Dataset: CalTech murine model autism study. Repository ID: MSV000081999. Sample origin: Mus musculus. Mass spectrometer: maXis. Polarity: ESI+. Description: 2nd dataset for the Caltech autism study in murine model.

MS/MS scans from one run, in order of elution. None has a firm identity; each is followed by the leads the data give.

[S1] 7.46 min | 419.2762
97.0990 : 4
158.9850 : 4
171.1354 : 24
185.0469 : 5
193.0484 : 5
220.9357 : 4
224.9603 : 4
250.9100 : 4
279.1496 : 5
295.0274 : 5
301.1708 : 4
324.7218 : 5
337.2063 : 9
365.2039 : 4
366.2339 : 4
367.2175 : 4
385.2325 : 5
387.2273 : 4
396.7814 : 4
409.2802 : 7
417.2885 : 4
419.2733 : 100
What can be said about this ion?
Ion formula C23H40NaO5+; adduct and structure open. This ion alone may not settle the call.

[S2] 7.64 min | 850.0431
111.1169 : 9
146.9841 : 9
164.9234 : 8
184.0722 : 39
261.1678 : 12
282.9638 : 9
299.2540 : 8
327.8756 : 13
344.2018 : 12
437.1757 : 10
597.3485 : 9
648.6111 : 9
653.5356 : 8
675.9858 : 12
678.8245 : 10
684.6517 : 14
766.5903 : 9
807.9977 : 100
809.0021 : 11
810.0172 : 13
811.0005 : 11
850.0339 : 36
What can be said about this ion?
Precursor loses C3H6 to 807.9977. By mass alone: 111.1169 C8H15+. No confident formula. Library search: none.

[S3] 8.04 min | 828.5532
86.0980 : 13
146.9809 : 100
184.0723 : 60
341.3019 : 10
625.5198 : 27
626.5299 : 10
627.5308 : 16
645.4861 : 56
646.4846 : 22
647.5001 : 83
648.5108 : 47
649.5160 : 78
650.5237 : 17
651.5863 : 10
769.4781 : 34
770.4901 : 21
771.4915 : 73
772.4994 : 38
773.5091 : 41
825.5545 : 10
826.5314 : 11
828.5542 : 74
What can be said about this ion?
Precursor loses C3H9N to 769.4781. Tentative composition C46H80NNaO8P+.
